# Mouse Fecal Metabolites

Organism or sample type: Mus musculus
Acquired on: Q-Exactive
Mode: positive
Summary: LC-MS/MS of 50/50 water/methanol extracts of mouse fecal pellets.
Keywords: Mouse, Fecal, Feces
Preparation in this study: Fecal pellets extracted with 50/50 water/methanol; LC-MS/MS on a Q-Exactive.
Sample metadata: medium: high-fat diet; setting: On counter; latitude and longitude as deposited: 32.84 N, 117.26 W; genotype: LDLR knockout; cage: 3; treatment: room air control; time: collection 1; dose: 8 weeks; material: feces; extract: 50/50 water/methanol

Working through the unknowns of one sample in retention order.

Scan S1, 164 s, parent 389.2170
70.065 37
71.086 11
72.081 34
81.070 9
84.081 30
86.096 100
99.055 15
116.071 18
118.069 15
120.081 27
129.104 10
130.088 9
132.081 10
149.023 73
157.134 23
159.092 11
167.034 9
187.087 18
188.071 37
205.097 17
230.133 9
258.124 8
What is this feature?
[M+H]+ of C20H28N4O4; a weak lead is CCC(C)C(NC(=O)C(C)N)C(=O)NC(Cc1c[nH]c2ccccc12)C(=O)O or something close to it. Confidence 0.51.

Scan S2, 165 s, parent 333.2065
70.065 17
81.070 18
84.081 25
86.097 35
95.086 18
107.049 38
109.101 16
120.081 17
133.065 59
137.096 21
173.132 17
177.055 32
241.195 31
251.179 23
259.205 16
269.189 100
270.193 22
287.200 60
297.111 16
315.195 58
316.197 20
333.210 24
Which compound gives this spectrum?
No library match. No formula scored well. Losses from the precursor: H2O to 315.195, CH2O2 to 287.200, CH2O2 + H2O to 269.189, C2H2O3 to 259.205. By mass alone: 120.081 C8H10N+, 109.101 C8H13+, 95.086 C7H11+, 86.097 C5H12N+, 84.081 C5H10N+, 81.070 C6H9+, 70.065 C4H8N+. Possible markers: 120.081 (phenylalanine immonium), 86.097 (leucine or isoleucine immonium), 84.081 (lysine or pipecolate immonium).

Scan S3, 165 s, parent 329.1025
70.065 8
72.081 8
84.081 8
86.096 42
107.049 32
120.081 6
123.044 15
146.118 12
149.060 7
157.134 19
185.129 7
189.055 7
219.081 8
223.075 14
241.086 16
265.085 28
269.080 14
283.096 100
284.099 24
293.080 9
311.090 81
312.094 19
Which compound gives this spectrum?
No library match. No formula scored well. Losses from the precursor: H2O to 311.090, CH2O2 to 283.096, C2H4O2 to 269.080, CH2O2 + H2O to 265.085. By mass alone: 120.081 C8H10N+, 86.096 C5H12N+, 84.081 C5H10N+, 72.081 C4H10N+, 70.065 C4H8N+. Possible markers: 86.096 (leucine or isoleucine immonium).

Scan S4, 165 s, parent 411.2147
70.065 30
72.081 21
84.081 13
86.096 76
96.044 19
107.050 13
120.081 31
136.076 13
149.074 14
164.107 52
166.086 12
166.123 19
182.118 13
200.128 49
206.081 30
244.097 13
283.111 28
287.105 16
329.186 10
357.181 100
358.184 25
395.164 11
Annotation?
Ion C20H31N2O7+, likely [M+H]+ of C20H30N2O7; structure open. A better scan would help confirm this. Confidence 0.70.

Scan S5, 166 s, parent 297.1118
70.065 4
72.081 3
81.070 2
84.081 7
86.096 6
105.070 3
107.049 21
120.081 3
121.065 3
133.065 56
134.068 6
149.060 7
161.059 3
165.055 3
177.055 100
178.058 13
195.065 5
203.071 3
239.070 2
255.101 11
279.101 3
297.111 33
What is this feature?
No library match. No formula scored well. Losses from the precursor: C2H2O to 255.101. By mass alone: 86.096 C5H12N+, 84.081 C5H10N+.

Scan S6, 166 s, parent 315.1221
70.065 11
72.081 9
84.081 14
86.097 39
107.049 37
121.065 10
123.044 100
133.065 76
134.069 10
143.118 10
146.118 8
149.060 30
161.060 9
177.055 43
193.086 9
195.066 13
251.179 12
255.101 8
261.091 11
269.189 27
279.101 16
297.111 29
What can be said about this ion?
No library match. No formula scored well. Losses from the precursor: H2O to 297.111, 2 H2O to 279.101, 3 H2O to 261.091. By mass alone: 86.097 C5H12N+, 84.081 C5H10N+, 72.081 C4H10N+, 70.065 C4H8N+. Possible markers: 86.097 (leucine or isoleucine immonium).

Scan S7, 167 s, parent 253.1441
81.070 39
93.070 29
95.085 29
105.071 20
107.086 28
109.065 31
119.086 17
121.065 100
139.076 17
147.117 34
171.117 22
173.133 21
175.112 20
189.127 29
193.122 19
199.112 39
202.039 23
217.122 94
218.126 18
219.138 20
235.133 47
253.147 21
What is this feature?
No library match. No formula scored well. Losses from the precursor: H2O to 235.133, 2 H2O to 217.122, 3 H2O to 199.112, CH2O2 + H2O to 189.127. By mass alone: 173.133 C13H17+, 147.117 C11H15+, 119.086 C9H11+, 107.086 C8H11+, 105.071 C8H9+, 95.085 C7H11+, 93.070 C7H9+, 81.070 C6H9+.

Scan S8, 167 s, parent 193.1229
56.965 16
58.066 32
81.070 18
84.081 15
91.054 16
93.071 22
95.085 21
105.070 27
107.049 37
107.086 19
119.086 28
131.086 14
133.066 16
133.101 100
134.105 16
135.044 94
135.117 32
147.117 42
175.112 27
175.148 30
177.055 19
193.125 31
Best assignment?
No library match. No formula scored well. Losses from the precursor: H2O to 175.112, CH2O2 to 147.117, C2H4O2 to 133.101. By mass alone: 147.117 C11H15+, 135.117 C10H15+, 133.101 C10H13+, 119.086 C9H11+, 105.070 C8H9+, 95.085 C7H11+, 93.071 C7H9+, 58.066 C3H8N+.

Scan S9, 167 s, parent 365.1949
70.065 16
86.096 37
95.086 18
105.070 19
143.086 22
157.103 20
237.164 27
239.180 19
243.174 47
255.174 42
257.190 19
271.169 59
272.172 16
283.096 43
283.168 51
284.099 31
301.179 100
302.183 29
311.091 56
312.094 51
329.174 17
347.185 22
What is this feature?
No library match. No formula scored well. Losses from the precursor: H2O to 347.185, 2 H2O to 329.174, CH2O2 + H2O to 301.179. By mass alone: 143.086 C11H11+, 105.070 C8H9+, 95.086 C7H11+, 86.096 C5H12N+, 70.065 C4H8N+. Possible markers: 86.096 (leucine or isoleucine immonium), 70.065 (proline immonium).

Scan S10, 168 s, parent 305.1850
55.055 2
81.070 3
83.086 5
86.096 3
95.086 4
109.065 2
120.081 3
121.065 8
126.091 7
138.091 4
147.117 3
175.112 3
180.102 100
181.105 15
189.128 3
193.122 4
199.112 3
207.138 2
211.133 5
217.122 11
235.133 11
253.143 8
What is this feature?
Best ion formula, uncertain: C17H25N2O3+. A better scan would help confirm this. Confidence 0.88.

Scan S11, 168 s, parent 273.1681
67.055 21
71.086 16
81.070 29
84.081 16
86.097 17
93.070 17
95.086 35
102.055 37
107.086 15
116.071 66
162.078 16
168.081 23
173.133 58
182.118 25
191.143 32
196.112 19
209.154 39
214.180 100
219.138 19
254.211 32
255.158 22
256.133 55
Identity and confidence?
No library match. No formula scored well. Losses from the precursor: H2O to 255.158, 3 H2O to 219.138, CH2O2 + H2O to 209.154. By mass alone: 107.086 C8H11+, 95.086 C7H11+, 93.070 C7H9+, 86.097 C5H12N+, 84.081 C5H10N+, 81.070 C6H9+, 71.086 C5H11+, 67.055 C5H7+. Possible markers: 86.097 (leucine or isoleucine immonium), 84.081 (lysine or pipecolate immonium).

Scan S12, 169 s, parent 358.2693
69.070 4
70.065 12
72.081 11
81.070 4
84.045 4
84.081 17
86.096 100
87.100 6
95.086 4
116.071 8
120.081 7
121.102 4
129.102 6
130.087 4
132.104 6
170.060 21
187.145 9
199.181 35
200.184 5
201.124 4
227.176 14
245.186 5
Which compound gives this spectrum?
Assigned ions: 227.176 C12H23N2O2+, 199.181 C11H23N2O+, 170.060 C11H8NO+, 86.096 C5H12N+, 84.081 C5H10N+, 70.065 C4H8N+. Ion C18H36N3O4+, likely [M+H]+ of C18H35N3O4; structure open. Confidence 0.91.
Candidates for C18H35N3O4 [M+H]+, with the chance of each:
Leu-leu-leu, CC(C)CC(N)C(=O)NC(CC(C)C)C(=O)NC(CC(C)C)C(=O)O (15%)
Ile-Ile-Ile, CCC(C)C(N)C(=O)NC(C(=O)NC(C(=O)O)C(C)CC)C(C)CC (4%)
none of these (81%)

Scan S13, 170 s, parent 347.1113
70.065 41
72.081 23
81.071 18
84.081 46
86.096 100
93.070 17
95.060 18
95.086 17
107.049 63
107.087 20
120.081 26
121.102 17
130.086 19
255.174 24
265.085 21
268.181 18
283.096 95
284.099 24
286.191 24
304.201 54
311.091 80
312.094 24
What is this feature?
Likely metal adduct ion. Confidence 0.51.

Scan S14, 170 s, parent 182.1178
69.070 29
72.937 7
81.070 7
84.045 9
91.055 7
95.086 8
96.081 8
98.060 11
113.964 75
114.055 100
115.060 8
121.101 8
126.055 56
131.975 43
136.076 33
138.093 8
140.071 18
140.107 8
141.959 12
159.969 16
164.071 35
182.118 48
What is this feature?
Ion C10H16NO2+, likely [M+H]+ of C10H15NO2; structure open. Confidence 0.89.

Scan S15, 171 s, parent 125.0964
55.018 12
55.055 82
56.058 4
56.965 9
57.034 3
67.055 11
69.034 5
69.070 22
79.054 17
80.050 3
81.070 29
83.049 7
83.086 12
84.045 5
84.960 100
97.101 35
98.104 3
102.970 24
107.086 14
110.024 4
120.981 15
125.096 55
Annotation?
Assigned ions: 97.101 C7H13+, 55.055 C4H7+. Composition C8H13O+; not identified further. Confidence 1.00.
